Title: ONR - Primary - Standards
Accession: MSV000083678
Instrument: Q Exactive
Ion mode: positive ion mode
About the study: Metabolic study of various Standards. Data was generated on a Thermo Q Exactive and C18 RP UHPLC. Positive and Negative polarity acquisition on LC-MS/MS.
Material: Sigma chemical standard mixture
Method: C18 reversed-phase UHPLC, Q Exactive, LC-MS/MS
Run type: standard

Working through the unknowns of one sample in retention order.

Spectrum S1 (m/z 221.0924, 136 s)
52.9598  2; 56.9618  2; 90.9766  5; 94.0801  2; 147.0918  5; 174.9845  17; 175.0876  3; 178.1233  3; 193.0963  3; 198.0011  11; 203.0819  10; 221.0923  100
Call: Tentative composition C11H13N2O3+.

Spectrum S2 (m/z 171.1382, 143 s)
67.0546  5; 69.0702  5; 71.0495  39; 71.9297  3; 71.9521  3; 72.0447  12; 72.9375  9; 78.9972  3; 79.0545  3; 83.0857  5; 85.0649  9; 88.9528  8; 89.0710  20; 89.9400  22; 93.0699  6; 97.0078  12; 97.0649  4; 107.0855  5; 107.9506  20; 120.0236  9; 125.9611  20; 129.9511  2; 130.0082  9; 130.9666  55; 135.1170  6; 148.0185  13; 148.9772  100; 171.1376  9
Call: The ion is C10H19O2+. Much of the strong signal is not assigned to this ion.

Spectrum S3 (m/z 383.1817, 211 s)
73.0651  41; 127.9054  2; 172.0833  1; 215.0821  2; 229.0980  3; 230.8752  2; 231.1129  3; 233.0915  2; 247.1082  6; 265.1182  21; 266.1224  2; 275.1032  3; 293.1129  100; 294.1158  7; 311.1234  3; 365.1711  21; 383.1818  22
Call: Tentative composition C18H27N2O7+.
Fragment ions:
73.0651 = C4H9O+
247.1082 = C13H15N2O3+
265.1182 = C13H17N2O4+
293.1129 = C14H17N2O5+ loss of C4H10O2
365.1711 = C18H25N2O6+ loss of H2O
383.1818 = C18H27N2O7+ precursor

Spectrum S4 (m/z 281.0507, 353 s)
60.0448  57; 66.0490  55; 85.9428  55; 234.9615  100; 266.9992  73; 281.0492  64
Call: Reads as siloxane background ion. This scan alone may not settle the call.

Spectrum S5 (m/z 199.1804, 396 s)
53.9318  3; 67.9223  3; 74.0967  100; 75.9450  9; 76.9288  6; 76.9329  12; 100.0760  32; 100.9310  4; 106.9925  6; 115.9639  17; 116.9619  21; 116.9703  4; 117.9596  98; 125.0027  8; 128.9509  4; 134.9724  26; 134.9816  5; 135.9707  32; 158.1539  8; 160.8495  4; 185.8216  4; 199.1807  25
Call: C11H23N2O+; most likely C11H22N2O as [M+H]+. No structure assigned. Much of the strong signal is not assigned to this ion.

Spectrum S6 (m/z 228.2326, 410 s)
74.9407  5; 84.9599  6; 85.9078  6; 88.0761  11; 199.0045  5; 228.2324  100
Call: C14H30NO+; most likely C14H29NO as [M+H]+. No structure assigned.

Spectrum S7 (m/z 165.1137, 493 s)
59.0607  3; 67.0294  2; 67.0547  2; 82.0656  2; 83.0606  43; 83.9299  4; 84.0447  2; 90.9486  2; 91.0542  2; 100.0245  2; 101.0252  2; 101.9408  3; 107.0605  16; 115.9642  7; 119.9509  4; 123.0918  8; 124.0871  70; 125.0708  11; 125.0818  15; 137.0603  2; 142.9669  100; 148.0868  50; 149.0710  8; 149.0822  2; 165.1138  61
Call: The ion is C8H13N4+.
Fragment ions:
83.0606 = C4H7N2+ loss of C4H6N2
107.0605 = C6H7N2+ loss of C2H6N2
123.0918 = C7H11N2+ loss of CH2N2
124.0871 = C6H10N3+ loss of C2H3N
125.0818 = C5H9N4+ loss of C3H4
148.0868 = C8H10N3+ loss of NH3
165.1138 = C8H13N4+ precursor

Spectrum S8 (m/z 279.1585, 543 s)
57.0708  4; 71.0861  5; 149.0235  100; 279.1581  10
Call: [M+H]+ of C16H22O4; a weak lead is Diisobutyl phthalate, CC(C)COC(=O)c1ccccc1C(=O)OCC(C)C or something close to it.
Structure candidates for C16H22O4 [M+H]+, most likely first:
Dibutyl phthalate, CCCCOC(=O)c1ccccc1C(=O)OCCCC (30%)
MEHP, CCCCC(CC)COC(=O)c1ccccc1C(=O)O (7%)
Diisobutyl phthalate, CC(C)COC(=O)c1ccccc1C(=O)OCC(C)C (7%)
Octyl hydrogen phthalate, CCCCCCCCOC(=O)c1ccccc1C(=O)O (6%)
none of these (50%)
Fragment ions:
71.0861 = C5H11+
149.0235 = C8H5O3+
279.1581 = C16H23O4+ precursor
